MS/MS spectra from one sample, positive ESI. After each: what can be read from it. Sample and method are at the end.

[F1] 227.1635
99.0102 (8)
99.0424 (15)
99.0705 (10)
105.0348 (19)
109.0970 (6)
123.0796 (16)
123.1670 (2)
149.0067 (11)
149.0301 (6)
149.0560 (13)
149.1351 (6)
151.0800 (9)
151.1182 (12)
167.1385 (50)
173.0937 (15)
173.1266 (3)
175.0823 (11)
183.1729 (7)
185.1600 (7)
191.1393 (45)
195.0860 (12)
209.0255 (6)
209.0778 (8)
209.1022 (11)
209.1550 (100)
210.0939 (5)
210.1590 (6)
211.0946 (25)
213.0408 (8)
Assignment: C13H23O3+; most likely C13H22O3 as [M+H]+. No structure assigned. Retention 4.2 min.

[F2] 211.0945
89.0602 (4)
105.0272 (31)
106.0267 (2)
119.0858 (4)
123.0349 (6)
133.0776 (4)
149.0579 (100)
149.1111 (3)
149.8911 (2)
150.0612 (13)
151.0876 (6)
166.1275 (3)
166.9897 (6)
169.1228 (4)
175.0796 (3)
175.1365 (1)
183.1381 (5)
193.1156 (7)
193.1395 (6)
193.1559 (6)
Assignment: Ion formula C11H15O4+; adduct and structure open. A better scan would help confirm this. Some main peaks are unassigned, so the spectrum may be mixed. Retention 4.2 min.

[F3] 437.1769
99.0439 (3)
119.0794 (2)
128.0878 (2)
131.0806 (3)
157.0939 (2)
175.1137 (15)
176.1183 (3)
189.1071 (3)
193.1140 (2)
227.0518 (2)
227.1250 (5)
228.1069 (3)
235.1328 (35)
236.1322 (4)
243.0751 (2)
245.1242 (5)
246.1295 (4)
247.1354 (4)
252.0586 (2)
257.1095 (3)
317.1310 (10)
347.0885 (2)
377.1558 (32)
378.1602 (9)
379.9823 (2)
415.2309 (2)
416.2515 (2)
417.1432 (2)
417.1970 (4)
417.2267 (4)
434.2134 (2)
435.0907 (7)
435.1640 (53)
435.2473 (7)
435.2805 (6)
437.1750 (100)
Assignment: Ion formula probably C20H30NaO9+. Retention 4.3 min.

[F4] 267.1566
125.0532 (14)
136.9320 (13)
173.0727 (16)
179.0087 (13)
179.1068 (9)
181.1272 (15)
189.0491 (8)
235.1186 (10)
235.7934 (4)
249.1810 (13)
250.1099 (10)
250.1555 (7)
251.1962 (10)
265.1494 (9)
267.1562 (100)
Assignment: Ion formula probably C15H23O4+. A better scan would help confirm this. Retention 4.3 min.

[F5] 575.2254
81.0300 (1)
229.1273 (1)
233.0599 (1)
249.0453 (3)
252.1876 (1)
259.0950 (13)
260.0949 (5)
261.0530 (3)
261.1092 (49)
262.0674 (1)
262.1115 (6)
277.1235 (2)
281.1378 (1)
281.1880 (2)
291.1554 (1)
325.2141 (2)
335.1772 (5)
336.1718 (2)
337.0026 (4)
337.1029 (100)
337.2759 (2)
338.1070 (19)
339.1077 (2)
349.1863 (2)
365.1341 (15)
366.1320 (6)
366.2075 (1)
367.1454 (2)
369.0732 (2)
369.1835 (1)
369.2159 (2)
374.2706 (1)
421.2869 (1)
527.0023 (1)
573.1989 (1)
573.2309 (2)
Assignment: C31H36NaO9+; most likely C31H36O9 as [M+Na]+. No structure assigned. A better scan would help confirm this. (p = 0.73). Retention 4.3 min.
Fragment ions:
- 261.1092 = C13H18NaO4+
- 337.1029 = C18H18NaO5+
- 365.1341 = C20H22NaO5+

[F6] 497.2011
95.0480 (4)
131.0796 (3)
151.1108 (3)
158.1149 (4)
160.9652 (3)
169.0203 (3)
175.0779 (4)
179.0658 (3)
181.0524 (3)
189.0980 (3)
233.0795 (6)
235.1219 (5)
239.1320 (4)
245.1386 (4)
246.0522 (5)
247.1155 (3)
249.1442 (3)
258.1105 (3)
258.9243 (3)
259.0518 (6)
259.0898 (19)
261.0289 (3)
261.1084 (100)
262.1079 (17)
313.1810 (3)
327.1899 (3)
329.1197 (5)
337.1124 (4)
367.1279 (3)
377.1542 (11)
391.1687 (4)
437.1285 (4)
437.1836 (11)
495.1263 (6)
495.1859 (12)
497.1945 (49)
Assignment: Ion formula probably C24H33O11+. This spectrum alone may not be enough to confirm it. Some main peaks are unassigned, so the spectrum may be mixed. Retention 4.3 min.

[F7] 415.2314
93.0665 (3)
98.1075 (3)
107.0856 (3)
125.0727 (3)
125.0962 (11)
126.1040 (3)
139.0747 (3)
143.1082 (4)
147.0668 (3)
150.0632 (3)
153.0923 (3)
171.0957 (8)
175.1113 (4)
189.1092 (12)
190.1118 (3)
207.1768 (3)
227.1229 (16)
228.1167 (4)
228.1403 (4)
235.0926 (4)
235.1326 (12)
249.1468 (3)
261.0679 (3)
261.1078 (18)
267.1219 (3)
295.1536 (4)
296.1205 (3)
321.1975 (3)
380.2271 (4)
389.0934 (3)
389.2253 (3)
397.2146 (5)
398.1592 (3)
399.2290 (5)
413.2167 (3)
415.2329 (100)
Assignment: Ion formula probably C21H35O8+. May be an in-source fragment. Retention 4.3 min.

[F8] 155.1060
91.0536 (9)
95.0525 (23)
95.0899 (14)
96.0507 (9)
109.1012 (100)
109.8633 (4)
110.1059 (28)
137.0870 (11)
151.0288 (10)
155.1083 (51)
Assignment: C9H15O2+; most likely C9H14O2 as [M+H]+. No structure assigned. A better scan would help confirm this. (p = 0.80). Retention 4.3 min.
Chance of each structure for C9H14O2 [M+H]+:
- Boschnialactone, CC1CCC2CC(=O)OCC12: 0.10
- 1-methyl-2-oxabicyclo[3.3.1]nonan-3-one, CC12CCCC(CC(=O)O1)C2: 0.03
- none of these: 0.87
Fragment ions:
- 91.0536 = C7H7+ (C2H8O2 lost)
- 109.1012 = C8H13+ (CH2O2 lost)
- 155.1083 = C9H15O2+ (precursor)

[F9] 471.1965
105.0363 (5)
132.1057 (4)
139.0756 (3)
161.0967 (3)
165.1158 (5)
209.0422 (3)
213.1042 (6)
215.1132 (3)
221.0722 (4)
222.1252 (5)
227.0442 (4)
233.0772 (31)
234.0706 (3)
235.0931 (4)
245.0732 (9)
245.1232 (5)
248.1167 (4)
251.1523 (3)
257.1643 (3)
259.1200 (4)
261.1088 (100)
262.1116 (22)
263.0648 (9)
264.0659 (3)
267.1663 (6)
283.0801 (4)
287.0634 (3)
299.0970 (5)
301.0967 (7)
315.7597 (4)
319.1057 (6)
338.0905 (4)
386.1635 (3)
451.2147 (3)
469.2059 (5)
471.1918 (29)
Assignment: C24H32NaO8+; most likely C24H32O8 as [M+Na]+. No structure assigned. A better scan would help confirm this. (p = 0.77). Retention 4.3 min.
Fragment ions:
- 233.0772 = C11H14NaO4+
- 235.0931 = C11H16NaO4+
- 261.1088 = C13H18NaO4+

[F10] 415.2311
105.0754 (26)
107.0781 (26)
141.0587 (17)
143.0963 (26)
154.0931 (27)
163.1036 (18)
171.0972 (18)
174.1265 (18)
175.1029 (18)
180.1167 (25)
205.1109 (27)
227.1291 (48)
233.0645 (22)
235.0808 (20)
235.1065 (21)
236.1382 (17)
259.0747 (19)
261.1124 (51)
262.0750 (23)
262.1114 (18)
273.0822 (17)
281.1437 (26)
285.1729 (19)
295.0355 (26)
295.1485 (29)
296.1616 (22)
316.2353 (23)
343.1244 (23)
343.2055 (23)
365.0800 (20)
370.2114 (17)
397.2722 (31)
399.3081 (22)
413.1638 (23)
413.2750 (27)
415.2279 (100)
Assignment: Ion formula probably C21H35O8+. This ion alone may not settle the call. Some main peaks are unassigned, so the spectrum may be mixed. Retention 4.4 min.

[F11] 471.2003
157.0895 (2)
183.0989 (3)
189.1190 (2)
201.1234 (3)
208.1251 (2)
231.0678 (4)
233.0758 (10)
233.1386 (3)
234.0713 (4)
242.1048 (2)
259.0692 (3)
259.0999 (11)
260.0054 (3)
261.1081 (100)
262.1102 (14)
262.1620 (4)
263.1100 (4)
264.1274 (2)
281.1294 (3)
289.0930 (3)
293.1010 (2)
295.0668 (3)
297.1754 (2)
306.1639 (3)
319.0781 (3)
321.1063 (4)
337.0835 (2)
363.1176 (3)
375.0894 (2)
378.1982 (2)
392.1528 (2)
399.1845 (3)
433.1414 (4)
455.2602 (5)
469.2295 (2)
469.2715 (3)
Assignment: C24H32NaO8+; most likely C24H32O8 as [M+Na]+. No structure assigned. A better scan would help confirm this. (p = 0.75). Retention 4.4 min.
Fragment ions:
- 231.0678 = C13H11O4+
- 261.1081 = C13H18NaO4+
- 321.1063 = C18H18NaO4+ (C6H14O4 lost)

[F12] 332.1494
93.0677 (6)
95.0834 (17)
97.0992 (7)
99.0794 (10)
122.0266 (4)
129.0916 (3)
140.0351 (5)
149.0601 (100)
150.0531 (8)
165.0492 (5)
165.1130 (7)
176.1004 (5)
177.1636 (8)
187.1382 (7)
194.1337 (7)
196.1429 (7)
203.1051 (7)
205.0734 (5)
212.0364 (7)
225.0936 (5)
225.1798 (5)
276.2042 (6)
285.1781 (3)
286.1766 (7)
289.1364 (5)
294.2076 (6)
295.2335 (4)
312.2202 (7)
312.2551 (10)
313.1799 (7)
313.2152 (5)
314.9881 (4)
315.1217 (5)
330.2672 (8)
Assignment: Ion formula probably C18H22NO5+. (p = 0.60). Retention 4.4 min.
Fragment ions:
- 99.0794 = C6H11O+
- 140.0351 = C6H6NO3+ (C12H16O2 lost)
- 149.0601 = C9H9O2+ (C9H13NO3 lost)
- 203.1051 = C13H15O2+ (C5H7NO3 lost)
- 225.0936 = C15H13O2+ (C3H9NO3 lost)
- 315.1217 = C18H19O5+ (NH3 lost)

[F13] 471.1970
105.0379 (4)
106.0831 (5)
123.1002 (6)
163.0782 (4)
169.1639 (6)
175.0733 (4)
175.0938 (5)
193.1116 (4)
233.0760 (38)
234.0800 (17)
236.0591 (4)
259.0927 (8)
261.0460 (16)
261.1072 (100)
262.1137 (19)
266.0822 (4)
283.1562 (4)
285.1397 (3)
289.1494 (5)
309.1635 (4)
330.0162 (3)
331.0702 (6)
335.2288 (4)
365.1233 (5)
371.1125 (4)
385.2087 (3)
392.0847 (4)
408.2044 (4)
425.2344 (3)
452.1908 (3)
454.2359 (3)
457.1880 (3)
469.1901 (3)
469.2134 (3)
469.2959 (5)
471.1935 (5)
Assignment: C24H32NaO8+; most likely C24H32O8 as [M+Na]+. No structure assigned. A better scan would help confirm this. (p = 0.76). Retention 4.4 min.
Fragment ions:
- 175.0733 = C9H12NaO2+
- 233.0760 = C11H14NaO4+
- 259.0927 = C13H16NaO4+
- 261.1072 = C13H18NaO4+

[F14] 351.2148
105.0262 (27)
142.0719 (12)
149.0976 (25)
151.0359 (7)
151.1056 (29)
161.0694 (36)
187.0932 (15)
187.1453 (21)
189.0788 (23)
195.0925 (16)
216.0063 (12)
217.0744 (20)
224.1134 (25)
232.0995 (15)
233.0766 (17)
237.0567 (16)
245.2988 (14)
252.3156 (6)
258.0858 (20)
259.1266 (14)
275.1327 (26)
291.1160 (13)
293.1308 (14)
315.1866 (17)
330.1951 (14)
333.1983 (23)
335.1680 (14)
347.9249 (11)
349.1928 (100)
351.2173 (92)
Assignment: Ion formula probably C20H31O5+. A better scan would help confirm this. Some main peaks are unassigned, so the spectrum may be mixed. Retention 4.4 min.

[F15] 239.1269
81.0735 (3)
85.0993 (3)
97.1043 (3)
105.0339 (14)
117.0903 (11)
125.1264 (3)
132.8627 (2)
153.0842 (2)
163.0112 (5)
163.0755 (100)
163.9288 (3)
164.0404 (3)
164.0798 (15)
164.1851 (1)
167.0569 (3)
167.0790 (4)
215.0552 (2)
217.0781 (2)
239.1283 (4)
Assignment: C13H19O4+; most likely C13H18O4 as [M+H]+. No structure assigned. A better scan would help confirm this. (p = 0.93). Retention 4.5 min.
Chance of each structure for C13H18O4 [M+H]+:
- 1-(2-hydroxypropoxy)propan-2-yl benzoate, CC(O)COCC(C)OC(=O)c1ccccc1: 0.17
- 1-(1-hydroxypropan-2-yloxy)propan-2-yl benzoate, CC(CO)OCC(C)OC(=O)c1ccccc1: 0.08
- 2-(2-hydroxypropoxy)propyl benzoate, CC(O)COC(C)COC(=O)c1ccccc1: 0.08
- 3-(3-hydroxypropoxy)propyl benzoate, O=C(OCCCOCCCO)c1ccccc1: 0.05
- 2-(1-hydroxypropan-2-yloxy)propyl benzoate, CC(CO)OC(C)COC(=O)c1ccccc1: 0.04
- none of these: 0.58
Fragment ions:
- 105.0339 = C7H5O+ (C6H14O3 lost)
- 117.0903 = C6H13O2+ (C7H6O2 lost)
- 163.0755 = C10H11O2+ (C3H8O2 lost)
- 239.1283 = C13H19O4+ (precursor)

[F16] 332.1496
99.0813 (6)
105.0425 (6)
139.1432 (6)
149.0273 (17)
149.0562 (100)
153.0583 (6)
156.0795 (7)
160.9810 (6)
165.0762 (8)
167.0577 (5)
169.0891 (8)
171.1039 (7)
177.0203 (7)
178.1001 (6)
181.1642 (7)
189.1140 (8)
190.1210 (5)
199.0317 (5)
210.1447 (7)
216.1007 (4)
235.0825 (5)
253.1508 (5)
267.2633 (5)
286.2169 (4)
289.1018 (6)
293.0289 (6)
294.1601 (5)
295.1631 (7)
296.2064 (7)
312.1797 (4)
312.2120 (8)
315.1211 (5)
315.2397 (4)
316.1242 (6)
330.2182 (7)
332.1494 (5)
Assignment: Ion formula probably C18H22NO5+. A better scan would help confirm this. Some main peaks are unassigned, so the spectrum may be mixed. Retention 4.5 min.

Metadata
Species: Homo sapiens
MS platform: maXis
Clinical group: deceased
Method: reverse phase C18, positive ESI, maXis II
Extract: 80% methanol
Material: skin swab
Treatment: decomposition of donor body outdoors
Title: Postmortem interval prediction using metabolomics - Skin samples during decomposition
